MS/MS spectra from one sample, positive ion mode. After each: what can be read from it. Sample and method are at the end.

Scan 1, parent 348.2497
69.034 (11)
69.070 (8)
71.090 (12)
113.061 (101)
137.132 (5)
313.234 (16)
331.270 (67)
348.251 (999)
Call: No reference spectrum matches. No formula scored well. Small ions: 137.132 C10H17+, 113.061 C6H9O2+, 69.070 C5H9+. It comes off at 140 s.

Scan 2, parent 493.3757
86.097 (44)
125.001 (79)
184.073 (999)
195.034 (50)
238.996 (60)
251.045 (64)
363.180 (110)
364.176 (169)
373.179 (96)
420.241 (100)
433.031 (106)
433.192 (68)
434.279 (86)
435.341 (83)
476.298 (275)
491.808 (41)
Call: Main product ions: 184.073 C5H15NO4P+, 125.001 C2H6O4P+. Best ion formula, uncertain: C25H54N2O5P+. It comes off at 136 s.
Candidates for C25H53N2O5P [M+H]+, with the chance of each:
  CCCCCCCCCCCCCCCCCC(=O)NCCOP(=O)([O-])OCC[N+](C)(C)C (0.39)
  CCCCCCCCCCCCCC(=O)NC(CCCC)COP(=O)([O-])OCC[N+](C)(C)C (0.05)
  not listed (0.56)

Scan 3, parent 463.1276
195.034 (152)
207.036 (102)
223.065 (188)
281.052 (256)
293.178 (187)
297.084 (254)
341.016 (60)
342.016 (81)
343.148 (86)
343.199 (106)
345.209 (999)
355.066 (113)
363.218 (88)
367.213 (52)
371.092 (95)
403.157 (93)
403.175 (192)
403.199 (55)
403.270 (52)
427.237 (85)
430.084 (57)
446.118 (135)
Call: Likely siloxane background ion. This scan alone may not settle the call. It comes off at 132 s.

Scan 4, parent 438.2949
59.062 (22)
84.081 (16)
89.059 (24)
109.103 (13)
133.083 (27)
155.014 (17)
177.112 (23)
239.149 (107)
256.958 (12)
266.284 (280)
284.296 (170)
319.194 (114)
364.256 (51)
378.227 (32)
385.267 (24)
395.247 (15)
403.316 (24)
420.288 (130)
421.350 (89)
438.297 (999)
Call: Probably LPE O-16:1, C21H44NO6P, as [M+H]+. It comes off at 128 s.

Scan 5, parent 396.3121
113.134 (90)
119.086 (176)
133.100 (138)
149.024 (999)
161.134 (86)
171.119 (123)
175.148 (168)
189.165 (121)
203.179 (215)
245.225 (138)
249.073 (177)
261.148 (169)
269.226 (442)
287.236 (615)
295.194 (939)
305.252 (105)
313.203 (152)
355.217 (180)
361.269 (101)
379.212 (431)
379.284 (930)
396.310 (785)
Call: Tentatively the lipid MG 20:4 (C23H38O4, [M+NH4]+). It comes off at 141 s.

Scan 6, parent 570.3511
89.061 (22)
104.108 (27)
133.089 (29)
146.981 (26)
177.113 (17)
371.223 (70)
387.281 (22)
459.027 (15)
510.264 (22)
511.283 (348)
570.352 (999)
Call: Assigned ions: 511.283 C25H45NaO7P+, 146.981 C2H5NaO4P+, 104.108 C5H14NO+. Ion C28H54NNaO7P+, likely [M+Na]+ of C28H54NO7P; structure open. Likely class: Glycerophospholipids. It comes off at 139 s.

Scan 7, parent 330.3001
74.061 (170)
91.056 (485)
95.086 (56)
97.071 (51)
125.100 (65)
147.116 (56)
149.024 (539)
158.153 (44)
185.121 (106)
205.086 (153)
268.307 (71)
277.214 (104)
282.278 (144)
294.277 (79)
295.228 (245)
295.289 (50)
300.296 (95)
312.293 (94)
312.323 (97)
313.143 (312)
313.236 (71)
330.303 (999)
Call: Best ion formula, uncertain: C19H40NO3+. Another ion of the same compound would help confirm this. It comes off at 140 s.

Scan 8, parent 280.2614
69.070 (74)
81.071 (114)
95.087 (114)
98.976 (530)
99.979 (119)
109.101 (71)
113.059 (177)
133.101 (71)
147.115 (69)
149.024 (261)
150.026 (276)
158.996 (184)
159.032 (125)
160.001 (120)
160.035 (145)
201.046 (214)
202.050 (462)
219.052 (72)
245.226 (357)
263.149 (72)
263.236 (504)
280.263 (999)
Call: Fragments: 263.236 C18H31O+, 245.226 C18H29+, 109.101 C8H13+, 69.070 C5H9+. Best ion formula, uncertain: C18H34NO+. It comes off at 130 s.

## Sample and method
Sample origin: Homo sapiens
Method: positive mode QTOF
Strain: HepG2
Material: cultured liver cells
Data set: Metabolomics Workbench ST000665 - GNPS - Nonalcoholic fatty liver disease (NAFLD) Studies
